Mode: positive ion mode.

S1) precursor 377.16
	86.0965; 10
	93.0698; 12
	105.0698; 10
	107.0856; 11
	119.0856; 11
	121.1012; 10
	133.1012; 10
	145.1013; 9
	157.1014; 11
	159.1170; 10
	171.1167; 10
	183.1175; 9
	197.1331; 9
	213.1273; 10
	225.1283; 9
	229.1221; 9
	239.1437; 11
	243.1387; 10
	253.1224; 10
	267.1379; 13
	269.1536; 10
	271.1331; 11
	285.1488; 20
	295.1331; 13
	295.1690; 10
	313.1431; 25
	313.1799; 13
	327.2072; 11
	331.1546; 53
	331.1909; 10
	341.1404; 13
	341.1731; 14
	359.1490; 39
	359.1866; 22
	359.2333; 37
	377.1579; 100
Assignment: Small ions: 171.1167 C13H15+, 121.1012 C9H13+, 119.0856 C9H11+, 107.0856 C8H11+, 105.0698 C8H9+, 93.0698 C7H9+, 86.0965 C5H12N+. RT = 381 s

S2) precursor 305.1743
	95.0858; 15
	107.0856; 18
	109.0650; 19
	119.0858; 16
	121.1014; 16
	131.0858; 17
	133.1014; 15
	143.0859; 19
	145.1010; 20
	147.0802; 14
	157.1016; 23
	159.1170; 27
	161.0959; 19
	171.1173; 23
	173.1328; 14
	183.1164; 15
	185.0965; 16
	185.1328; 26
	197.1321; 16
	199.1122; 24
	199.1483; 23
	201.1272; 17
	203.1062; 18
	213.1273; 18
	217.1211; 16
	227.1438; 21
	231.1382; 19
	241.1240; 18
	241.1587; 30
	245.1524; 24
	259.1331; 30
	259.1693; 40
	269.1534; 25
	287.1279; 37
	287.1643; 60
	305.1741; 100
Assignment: Small ions: 173.1328 C13H17+, 171.1173 C13H15+, 143.0859 C11H11+, 131.0858 C10H11+, 121.1014 C9H13+, 119.0858 C9H11+, 109.0650 C7H9O+, 107.0856 C8H11+, 95.0858 C7H11+. RT = 382 s

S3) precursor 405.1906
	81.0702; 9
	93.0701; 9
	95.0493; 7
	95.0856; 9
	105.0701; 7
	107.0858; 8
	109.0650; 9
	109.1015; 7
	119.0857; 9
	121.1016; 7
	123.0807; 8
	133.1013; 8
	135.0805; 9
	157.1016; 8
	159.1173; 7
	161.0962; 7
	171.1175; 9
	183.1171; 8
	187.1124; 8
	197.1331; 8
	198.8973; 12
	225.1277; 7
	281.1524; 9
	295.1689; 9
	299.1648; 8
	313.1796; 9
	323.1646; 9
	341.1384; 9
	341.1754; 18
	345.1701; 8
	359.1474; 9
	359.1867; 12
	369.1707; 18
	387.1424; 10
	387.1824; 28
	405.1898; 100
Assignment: Small ions: 171.1175 C13H15+, 135.0805 C9H11O+, 123.0807 C8H11O+, 121.1016 C9H13+, 119.0857 C9H11+, 109.1015 C8H13+, 109.0650 C7H9O+, 107.0858 C8H11+, 105.0701 C8H9+, 95.0856 C7H11+, 95.0493 C6H7O+, 93.0701 C7H9+, 81.0702 C6H9+. RT = 385 s

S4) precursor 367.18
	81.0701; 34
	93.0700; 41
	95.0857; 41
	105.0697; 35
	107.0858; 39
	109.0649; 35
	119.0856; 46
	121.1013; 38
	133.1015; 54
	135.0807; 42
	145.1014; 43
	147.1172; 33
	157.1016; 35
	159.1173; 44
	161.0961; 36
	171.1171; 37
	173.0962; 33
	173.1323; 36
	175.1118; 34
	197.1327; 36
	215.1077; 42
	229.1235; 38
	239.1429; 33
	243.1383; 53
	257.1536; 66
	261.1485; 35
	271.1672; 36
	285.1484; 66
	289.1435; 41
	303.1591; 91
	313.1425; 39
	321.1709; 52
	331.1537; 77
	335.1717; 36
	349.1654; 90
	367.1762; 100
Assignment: Likely calcium adduct ion: CaC18H31O5+. RT = 385 s

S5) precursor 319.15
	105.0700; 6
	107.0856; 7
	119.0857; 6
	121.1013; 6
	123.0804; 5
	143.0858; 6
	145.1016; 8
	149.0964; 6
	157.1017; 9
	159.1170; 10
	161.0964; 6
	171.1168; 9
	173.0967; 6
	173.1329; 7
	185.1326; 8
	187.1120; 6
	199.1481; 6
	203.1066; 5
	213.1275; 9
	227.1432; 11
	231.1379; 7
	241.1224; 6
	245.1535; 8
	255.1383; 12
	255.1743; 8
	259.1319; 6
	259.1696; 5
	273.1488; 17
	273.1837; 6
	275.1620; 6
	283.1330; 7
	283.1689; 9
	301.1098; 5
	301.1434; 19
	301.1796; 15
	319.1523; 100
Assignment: Small ions: 149.0964 C10H13O+, 143.0858 C11H11+, 123.0804 C8H11O+, 121.1013 C9H13+, 119.0857 C9H11+, 107.0856 C8H11+, 105.0700 C8H9+. RT = 385 s

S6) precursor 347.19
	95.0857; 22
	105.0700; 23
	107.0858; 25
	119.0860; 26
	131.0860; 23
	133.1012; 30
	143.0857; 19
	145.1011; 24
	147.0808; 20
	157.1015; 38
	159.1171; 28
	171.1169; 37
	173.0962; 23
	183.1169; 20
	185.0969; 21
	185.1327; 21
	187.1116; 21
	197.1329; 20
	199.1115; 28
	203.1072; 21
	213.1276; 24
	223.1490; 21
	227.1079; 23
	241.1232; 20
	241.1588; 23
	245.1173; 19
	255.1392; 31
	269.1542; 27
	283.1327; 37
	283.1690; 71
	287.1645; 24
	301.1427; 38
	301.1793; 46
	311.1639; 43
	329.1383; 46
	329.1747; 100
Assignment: Small ions: 171.1169 C13H15+, 143.0857 C11H11+, 131.0860 C10H11+, 119.0860 C9H11+, 107.0858 C8H11+, 105.0700 C8H9+, 95.0857 C7H11+. RT = 386 s

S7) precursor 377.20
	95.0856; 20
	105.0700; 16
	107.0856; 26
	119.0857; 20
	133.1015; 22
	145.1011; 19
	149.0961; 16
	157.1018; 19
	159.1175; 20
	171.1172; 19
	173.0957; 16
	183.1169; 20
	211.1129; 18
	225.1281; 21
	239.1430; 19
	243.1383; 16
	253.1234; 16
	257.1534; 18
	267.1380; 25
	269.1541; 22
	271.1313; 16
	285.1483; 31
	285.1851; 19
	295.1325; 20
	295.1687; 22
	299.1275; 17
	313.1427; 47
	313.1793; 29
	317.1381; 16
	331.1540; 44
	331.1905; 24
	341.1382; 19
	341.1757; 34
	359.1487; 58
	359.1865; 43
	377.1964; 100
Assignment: Likely calcium adduct ion: CaC17H36NO3Cl+. RT = 386 s

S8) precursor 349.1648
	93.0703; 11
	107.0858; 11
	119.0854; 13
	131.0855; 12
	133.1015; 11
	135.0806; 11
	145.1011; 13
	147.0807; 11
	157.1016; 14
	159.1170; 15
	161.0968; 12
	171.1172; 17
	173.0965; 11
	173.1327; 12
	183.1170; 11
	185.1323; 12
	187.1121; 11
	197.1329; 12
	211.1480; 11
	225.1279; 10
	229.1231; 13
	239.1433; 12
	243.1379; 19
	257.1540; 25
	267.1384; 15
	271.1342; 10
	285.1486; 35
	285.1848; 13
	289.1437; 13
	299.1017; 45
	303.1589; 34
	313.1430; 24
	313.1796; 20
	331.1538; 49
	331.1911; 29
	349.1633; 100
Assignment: Small ions: 173.1327 C13H17+, 171.1172 C13H15+, 135.0806 C9H11O+, 131.0855 C10H11+, 119.0854 C9H11+, 107.0858 C8H11+, 93.0703 C7H9+. RT = 387 s

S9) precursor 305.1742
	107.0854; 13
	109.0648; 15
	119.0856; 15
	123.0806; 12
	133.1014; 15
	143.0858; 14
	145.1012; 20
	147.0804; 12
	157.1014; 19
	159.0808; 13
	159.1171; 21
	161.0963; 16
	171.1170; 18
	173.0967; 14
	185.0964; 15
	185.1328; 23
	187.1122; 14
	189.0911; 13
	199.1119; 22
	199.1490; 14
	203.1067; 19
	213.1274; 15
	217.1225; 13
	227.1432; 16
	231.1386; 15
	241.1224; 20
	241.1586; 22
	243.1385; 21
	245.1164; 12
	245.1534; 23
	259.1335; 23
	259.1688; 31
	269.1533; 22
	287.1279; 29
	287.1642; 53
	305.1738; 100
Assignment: Small ions: 171.1170 C13H15+, 143.0858 C11H11+, 123.0806 C8H11O+, 119.0856 C9H11+, 109.0648 C7H9O+, 107.0854 C8H11+. RT = 388 s

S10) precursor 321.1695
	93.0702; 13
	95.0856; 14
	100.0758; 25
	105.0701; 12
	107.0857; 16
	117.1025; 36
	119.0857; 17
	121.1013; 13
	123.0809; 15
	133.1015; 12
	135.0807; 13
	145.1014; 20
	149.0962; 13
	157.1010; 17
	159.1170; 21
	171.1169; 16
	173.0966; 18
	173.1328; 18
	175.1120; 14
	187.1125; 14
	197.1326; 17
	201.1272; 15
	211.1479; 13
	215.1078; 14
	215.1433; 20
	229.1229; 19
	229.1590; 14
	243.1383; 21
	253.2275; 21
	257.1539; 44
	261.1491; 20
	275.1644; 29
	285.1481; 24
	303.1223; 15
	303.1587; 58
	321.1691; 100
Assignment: Small ions: 173.1328 C13H17+, 171.1169 C13H15+, 149.0962 C10H13O+, 135.0807 C9H11O+, 123.0809 C8H11O+, 121.1013 C9H13+, 119.0857 C9H11+, 117.1025 C5H13N2O+, 107.0857 C8H11+, 105.0701 C8H9+, 100.0758 C5H10NO+, 95.0856 C7H11+, 93.0702 C7H9+. RT = 389 s

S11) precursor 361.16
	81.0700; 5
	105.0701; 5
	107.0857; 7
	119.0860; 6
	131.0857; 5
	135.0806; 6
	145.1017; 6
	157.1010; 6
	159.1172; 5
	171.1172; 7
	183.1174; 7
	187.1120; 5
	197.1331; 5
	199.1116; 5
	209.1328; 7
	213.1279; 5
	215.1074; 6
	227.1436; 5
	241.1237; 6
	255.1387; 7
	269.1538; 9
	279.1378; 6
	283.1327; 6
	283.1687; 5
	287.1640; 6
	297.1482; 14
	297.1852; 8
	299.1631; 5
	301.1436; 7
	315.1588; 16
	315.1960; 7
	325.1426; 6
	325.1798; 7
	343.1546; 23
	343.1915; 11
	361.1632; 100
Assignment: Likely calcium adduct ion: CaC15H31NO4S+. RT = 390 s

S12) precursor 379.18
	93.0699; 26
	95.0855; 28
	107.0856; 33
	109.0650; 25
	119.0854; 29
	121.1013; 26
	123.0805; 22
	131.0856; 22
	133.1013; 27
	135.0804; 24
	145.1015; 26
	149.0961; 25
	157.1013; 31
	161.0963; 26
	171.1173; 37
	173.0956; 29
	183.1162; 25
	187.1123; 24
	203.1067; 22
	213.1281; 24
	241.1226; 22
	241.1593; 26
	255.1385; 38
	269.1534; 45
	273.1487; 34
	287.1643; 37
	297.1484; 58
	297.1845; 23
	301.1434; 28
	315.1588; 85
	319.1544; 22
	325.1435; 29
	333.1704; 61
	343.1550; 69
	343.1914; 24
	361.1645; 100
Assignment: Likely calcium adduct ion: CaC16H34NO4Cl+. RT = 394 s

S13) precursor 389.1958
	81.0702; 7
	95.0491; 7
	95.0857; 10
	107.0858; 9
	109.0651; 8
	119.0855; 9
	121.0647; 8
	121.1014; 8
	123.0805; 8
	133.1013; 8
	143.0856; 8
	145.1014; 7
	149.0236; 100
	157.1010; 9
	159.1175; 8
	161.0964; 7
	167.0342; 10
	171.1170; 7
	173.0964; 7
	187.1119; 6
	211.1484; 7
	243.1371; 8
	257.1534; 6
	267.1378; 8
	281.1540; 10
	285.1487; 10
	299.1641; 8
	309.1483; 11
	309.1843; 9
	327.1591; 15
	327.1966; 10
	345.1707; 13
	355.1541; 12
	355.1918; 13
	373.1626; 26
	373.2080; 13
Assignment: Small ions: 171.1170 C13H15+, 143.0856 C11H11+, 123.0805 C8H11O+, 121.1014 C9H13+, 121.0647 C8H9O+, 119.0855 C9H11+, 109.0651 C7H9O+, 107.0858 C8H11+, 95.0857 C7H11+, 95.0491 C6H7O+, 81.0702 C6H9+. RT = 395 s

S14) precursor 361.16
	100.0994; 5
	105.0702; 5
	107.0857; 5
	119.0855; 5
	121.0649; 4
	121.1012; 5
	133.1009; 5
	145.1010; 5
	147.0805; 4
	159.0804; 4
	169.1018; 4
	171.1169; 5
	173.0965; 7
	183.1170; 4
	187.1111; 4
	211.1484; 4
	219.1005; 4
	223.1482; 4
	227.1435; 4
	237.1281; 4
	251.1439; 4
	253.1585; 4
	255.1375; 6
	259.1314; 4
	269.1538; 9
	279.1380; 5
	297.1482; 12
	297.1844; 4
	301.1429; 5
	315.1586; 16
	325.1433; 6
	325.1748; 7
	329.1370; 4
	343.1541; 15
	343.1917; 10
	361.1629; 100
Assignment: Likely calcium adduct ion: CaC15H31NO4S+. RT = 396 s

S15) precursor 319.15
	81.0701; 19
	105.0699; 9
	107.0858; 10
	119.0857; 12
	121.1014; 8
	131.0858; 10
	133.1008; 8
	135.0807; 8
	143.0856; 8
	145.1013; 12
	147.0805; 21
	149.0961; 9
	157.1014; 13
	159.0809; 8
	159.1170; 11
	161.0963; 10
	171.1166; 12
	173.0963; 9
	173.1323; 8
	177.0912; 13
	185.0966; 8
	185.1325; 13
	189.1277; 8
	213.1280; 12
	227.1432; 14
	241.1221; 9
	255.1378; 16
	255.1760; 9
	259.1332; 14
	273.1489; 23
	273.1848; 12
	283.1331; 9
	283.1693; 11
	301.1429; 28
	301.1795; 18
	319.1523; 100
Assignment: Small ions: 173.1323 C13H17+, 149.0961 C10H13O+, 143.0856 C11H11+, 135.0807 C9H11O+, 131.0858 C10H11+, 121.1014 C9H13+, 119.0857 C9H11+, 107.0858 C8H11+, 105.0699 C8H9+, 81.0701 C6H9+. RT = 401 s

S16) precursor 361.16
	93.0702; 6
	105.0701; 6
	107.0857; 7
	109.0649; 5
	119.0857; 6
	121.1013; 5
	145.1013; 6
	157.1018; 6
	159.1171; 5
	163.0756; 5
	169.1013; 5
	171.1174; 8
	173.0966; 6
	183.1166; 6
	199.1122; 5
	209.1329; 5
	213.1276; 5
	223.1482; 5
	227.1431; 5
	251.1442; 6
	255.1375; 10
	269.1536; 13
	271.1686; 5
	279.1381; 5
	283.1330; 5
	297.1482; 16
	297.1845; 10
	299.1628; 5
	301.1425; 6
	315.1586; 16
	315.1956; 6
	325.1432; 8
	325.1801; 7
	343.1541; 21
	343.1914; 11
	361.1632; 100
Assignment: Small ions: 171.1174 C13H15+, 169.1013 C13H13+, 121.1013 C9H13+, 119.0857 C9H11+, 109.0649 C7H9O+, 107.0857 C8H11+, 105.0701 C8H9+, 93.0702 C7H9+. RT = 402 s

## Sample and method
Source given for the study: environmental samples
Acquired on: Q Exactive
Sample: material: seawater dissolved organic matter; method: C18 reverse phase, positive ESI, Q Exactive; extract: PPL solid-phase extraction, methanol elution; latitude and longitude as deposited: 34.85 N, 121.49 W
Study: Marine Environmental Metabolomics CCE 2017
